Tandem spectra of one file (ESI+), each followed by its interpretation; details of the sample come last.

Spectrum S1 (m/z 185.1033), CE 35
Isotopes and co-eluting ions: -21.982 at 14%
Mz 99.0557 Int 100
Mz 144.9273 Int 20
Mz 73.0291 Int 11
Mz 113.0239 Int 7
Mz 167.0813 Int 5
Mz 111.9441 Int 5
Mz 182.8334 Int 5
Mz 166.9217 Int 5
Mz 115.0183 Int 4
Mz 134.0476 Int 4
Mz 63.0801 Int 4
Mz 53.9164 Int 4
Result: The ion is C7H13N4O2+. A better scan would help confirm this. Elutes at 3.1 min.
Assigned peaks: 99.0557 = C4H7N2O+ loss of C3H6N2O; 73.0291 = C3H5O2+

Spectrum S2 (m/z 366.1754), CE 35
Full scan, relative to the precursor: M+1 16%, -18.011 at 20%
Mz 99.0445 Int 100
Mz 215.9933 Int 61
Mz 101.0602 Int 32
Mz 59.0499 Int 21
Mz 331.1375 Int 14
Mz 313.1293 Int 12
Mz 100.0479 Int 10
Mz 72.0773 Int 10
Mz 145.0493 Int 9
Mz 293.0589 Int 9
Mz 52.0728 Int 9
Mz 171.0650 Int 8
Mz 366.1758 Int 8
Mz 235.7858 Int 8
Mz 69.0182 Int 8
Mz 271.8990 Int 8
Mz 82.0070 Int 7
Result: No annotation. Elutes at 1.6 min.

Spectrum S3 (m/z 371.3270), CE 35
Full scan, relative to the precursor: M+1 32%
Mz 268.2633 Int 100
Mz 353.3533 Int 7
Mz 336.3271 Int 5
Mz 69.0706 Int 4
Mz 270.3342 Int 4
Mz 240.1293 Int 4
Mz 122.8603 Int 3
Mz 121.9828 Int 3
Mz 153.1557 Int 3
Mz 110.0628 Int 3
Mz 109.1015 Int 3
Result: The ion is C21H43N2O3+. A better scan would help confirm this. Elutes at 1.1 min.
Assigned peaks: 268.2633 = C17H34NO+; 69.0706 = C5H9+

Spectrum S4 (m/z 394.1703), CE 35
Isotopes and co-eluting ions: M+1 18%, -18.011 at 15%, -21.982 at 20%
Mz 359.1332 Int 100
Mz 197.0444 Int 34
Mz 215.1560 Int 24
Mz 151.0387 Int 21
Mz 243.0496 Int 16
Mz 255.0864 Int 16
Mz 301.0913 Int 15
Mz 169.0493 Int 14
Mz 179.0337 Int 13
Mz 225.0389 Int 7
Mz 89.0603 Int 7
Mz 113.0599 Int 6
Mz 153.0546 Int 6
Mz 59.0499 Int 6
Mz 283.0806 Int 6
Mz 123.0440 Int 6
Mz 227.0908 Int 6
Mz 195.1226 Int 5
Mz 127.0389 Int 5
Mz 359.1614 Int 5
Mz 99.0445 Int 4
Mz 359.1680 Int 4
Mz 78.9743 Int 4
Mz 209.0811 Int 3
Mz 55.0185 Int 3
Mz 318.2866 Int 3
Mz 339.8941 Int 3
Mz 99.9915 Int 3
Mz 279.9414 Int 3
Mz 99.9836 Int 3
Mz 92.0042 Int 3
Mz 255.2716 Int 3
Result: C16H28NO10+; most likely C16H24O10 as [M+NH4]+. No structure assigned. Elutes at 2.1 min.

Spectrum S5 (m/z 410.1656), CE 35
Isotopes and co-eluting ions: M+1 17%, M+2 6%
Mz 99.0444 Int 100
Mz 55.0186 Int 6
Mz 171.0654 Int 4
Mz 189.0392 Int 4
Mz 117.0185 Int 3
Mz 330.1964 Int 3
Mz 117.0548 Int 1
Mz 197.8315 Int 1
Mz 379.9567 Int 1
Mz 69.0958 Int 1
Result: C16H28NO11+; most likely C16H24O11 as [M+NH4]+. No structure assigned. Elutes at 1.4 min.
Assigned peaks: 171.0654 = C8H11O4+; 99.0444 = C5H7O2+; 55.0186 = C3H3O+

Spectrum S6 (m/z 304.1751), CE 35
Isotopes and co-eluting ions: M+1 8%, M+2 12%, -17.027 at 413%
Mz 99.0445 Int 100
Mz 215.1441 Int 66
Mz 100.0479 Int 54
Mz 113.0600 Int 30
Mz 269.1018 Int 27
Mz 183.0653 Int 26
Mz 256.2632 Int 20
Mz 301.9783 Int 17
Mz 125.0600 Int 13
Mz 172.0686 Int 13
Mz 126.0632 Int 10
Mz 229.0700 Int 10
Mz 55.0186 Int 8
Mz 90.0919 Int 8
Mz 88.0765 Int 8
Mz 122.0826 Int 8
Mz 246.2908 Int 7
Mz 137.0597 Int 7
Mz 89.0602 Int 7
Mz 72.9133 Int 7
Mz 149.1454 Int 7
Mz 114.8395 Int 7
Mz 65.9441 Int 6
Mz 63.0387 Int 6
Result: Ion formula probably C14H26NO6+. Much of the strong signal is not assigned to this ion. Elutes at 1.6 min.

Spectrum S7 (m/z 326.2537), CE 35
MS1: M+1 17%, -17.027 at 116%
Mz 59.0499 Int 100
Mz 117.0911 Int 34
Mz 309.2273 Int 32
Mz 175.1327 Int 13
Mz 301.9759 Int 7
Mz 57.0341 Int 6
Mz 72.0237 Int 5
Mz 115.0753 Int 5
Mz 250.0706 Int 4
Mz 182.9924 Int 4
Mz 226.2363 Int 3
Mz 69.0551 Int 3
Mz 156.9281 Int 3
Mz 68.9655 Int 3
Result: Tentatively PPG (5), CC(O)COC(C)COC(C)COC(C)COC(C)CO (C15H32O6, [M+NH4]+). Elutes at 1.4 min.
Assigned peaks: 309.2273 = C15H33O6+ loss of NH3; 175.1327 = C9H19O3+; 117.0911 = C6H13O2+; 115.0753 = C6H11O2+; 59.0499 = C3H7O+; 57.0341 = C3H5O+
Possible structures for C15H32O6 [M+NH4]+ (probability): PPG (5), CC(O)COC(C)COC(C)COC(C)COC(C)CO: 0.70; OCCCOCCCOCCCOCCCOCCCO: 0.09; CC(O)COCC(C)OC(C)COCC(C)OC(C)CO: 0.03; not listed: 0.18

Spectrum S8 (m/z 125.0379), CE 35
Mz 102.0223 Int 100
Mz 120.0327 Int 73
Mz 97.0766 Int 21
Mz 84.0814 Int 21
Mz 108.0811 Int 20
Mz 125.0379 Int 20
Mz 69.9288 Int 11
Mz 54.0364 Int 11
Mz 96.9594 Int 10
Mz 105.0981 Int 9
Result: Unassigned. The spectrum may be mixed. Elutes at 3.3 min.

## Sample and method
Mass spectrometer: Q Exactive
Run type: blank
Method: HILIC positive mode DDA
Title: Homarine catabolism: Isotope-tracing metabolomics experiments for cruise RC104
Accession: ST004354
